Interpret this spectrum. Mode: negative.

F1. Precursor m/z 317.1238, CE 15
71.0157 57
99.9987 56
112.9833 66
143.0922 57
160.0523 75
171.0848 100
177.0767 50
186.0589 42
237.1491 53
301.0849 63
Ion formula probably C14H21O8-. This scan alone may not settle the call. Some main peaks are unassigned, so the spectrum may be mixed. It comes off at 6.1 min.

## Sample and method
MS platform: Waters SYNAPT G2-S
